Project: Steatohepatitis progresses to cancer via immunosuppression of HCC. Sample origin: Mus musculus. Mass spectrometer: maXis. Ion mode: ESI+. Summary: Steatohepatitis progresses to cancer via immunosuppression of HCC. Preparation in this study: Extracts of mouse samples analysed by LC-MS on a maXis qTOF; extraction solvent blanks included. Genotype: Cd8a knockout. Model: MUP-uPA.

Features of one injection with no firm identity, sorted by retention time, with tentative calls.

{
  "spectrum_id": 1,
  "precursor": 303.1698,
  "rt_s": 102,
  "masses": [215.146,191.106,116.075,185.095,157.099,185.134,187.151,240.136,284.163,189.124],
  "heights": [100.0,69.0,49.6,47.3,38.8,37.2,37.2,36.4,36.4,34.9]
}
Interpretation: No annotation.

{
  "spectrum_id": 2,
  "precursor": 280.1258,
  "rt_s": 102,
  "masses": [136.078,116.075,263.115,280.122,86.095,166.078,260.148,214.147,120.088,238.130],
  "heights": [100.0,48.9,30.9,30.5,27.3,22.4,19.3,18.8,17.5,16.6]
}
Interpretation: Fragments with one fitting formula: 86.095 C5H12N+. Commonly read as 86.095 (leucine or isoleucine immonium), though other structures fit.

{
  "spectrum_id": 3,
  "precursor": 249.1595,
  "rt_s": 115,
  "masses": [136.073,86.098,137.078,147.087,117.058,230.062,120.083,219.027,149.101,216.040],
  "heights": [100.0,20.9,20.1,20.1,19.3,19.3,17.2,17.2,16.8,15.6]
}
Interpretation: Tentative composition C12H22N2NaO2+. A better scan would help confirm this.

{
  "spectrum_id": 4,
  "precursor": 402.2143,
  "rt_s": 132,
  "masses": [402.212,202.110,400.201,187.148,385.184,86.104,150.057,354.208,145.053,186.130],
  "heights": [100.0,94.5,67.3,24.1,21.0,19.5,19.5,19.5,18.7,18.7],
  "ion": ["C20H28N5O4+ precursor","","","C14H19+","C20H25N4O4+ loss of NH3","","","","","C13H16N+"]
}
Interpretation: Tentative composition C20H28N5O4+. Another ion of the same compound would help confirm this. (p = 0.51)

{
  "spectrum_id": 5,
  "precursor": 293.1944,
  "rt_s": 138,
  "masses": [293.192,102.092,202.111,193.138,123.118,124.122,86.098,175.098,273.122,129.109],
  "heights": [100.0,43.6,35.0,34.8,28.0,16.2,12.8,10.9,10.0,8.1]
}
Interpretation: Fragments with one fitting formula: 86.098 C5H12N+. Commonly read as 86.098 (leucine or isoleucine immonium), though other structures fit.

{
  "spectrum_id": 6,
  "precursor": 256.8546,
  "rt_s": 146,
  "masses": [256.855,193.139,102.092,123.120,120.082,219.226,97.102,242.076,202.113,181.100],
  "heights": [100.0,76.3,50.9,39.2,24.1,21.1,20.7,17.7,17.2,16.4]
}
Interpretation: Unknown.

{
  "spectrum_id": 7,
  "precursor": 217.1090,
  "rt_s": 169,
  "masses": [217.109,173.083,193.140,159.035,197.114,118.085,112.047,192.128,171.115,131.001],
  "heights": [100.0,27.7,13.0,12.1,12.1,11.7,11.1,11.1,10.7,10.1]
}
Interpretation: No confident match or formula.

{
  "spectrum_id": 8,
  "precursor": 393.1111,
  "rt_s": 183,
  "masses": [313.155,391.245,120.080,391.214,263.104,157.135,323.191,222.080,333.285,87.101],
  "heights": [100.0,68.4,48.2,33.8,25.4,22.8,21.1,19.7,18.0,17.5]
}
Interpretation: Losses from the precursor: SO3 to 313.155. Fragments with one fitting formula: 157.135 C8H17N2O+.

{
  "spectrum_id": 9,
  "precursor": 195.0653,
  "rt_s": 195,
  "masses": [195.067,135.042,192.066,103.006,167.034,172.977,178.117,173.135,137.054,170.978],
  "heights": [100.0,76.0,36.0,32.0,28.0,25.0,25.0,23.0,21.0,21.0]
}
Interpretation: Losses from the precursor: C2H4 to 167.034, C2H4O2 to 135.042.

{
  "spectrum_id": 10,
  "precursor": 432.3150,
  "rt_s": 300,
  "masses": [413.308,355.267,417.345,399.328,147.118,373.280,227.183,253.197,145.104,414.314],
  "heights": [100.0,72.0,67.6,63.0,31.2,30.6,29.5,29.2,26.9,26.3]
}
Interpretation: Tentative composition C26H42NO4+. A better scan would help confirm this. Much of the strong signal is not assigned to this ion.

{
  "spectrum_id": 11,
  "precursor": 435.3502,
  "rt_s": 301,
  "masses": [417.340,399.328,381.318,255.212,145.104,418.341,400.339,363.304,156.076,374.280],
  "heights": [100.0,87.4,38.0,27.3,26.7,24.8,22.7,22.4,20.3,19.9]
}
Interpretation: Tentative composition C27H47O4+.

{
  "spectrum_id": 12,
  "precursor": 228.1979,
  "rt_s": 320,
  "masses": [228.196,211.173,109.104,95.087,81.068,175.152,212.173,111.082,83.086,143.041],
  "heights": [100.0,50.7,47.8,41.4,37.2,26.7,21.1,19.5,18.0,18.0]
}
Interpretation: Tentative composition C13H26NO2+.

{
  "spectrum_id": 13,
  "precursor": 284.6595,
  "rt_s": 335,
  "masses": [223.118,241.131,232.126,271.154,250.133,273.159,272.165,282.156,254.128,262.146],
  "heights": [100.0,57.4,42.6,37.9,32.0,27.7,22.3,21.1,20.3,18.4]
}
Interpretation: No confident match or formula.

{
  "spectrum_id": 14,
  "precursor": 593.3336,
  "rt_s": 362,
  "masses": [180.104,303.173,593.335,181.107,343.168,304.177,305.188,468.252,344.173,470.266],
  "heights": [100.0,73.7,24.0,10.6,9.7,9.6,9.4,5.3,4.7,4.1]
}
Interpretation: The ion is C33H45N4O6+.

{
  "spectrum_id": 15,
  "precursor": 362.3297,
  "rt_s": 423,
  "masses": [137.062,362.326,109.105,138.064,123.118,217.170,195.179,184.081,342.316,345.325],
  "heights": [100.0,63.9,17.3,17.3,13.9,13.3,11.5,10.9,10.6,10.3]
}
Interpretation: Tentative composition C20H44NO4+. A better scan would help confirm this. Much of the strong signal is not assigned to this ion.

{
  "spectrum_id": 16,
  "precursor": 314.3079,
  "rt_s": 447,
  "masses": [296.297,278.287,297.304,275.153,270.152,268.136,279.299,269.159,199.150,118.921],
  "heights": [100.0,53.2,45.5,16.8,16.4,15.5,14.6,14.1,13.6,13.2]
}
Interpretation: Tentative composition C19H40NO2+.

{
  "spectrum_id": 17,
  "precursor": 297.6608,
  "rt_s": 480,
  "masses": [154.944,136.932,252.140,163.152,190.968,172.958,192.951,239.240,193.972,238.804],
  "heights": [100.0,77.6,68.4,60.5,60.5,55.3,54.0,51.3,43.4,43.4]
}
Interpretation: No annotation.

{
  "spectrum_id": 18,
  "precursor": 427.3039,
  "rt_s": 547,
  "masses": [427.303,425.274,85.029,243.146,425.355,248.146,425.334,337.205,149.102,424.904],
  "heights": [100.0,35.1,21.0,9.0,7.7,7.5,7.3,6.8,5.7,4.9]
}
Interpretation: Fragments with one fitting formula: 85.029 C4H5O2+.

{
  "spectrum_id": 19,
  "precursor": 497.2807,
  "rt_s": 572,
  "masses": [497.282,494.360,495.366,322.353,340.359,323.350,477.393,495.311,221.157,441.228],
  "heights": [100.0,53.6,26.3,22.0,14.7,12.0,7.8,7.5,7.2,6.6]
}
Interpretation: The ion is C28H43NaO4P+. Another ion of the same compound would help confirm this. Much of the strong signal is not assigned to this ion.

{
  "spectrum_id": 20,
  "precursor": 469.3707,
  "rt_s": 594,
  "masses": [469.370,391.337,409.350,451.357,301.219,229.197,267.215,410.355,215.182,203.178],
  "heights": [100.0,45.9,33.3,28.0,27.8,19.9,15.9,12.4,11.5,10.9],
  "ion": ["C31H49O3+ precursor","C29H43+ loss of C2H6O3","C29H45O+ loss of C2H4O2","C31H47O2+ loss of H2O","C20H29O2+ loss of C11H20O","","","","","C15H23+"]
}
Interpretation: Tentative composition C31H49O3+. (p = 0.65)

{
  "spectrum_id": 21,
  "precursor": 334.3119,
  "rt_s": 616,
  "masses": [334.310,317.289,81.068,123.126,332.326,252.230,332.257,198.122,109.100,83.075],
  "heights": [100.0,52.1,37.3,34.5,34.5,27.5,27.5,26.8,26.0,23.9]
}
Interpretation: Unassigned.

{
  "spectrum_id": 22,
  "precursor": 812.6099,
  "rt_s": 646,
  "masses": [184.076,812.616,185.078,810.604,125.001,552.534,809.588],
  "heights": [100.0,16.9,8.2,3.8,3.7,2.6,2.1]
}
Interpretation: Tentatively the lipid PC 38:4 (C46H84NO8P, [M+H]+). What was isolated is the M+2 isotope of that ion. (p = 0.64)

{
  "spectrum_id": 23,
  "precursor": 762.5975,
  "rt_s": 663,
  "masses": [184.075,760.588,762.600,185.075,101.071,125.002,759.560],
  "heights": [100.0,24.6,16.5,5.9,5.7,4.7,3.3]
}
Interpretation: Tentatively the lipid PC 34:1 (C42H82NO8P, [M+H]+). What was isolated is the M+2 isotope of that ion. (p = 0.65)

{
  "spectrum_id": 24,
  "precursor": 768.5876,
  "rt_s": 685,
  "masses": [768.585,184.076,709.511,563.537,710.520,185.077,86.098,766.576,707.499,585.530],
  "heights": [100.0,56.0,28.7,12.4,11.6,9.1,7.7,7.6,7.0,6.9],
  "ion": ["C42H84NNaO7P+ precursor","C12H10NO+","C39H75NaO7P+ loss of C3H9N","","","","C5H12N+","","",""]
}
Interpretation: Tentative composition C42H84NNaO7P+. Class: Glycerophospholipids. (p = 0.75)

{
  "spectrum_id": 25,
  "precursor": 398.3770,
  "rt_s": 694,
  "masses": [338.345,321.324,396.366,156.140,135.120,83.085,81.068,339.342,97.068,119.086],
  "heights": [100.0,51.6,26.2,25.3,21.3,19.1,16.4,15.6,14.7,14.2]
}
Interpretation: Fragments with one fitting formula: 156.140 C9H18NO+, 119.086 C9H11+, 83.085 C6H11+.

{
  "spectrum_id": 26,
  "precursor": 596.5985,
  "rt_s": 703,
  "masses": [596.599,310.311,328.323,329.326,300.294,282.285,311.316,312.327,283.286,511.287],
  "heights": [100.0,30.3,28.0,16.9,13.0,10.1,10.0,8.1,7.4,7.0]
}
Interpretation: Ranked ion formulas (unconfirmed): C38H78NO3+ 0.40.

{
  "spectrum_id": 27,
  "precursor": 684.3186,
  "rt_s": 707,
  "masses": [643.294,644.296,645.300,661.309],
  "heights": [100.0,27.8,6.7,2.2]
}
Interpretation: Ranked ion formulas (unconfirmed): C40H46NO9+ 0.09.

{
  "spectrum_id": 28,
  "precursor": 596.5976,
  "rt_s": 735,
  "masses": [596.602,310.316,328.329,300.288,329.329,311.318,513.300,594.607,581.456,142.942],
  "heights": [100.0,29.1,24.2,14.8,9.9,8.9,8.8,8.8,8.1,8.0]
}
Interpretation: Tentative composition C38H78NO3+. A better scan would help confirm this.

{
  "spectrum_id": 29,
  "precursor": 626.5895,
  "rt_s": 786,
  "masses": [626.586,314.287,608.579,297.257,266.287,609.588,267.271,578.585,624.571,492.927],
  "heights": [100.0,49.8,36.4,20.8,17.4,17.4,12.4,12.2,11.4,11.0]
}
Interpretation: Tentative composition C42H76NO2+.

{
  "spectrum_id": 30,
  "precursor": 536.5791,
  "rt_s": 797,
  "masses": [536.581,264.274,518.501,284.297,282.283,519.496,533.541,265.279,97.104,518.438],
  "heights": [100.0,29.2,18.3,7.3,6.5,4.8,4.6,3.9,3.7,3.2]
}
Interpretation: Tentative composition C36H74NO+. A better scan would help confirm this.
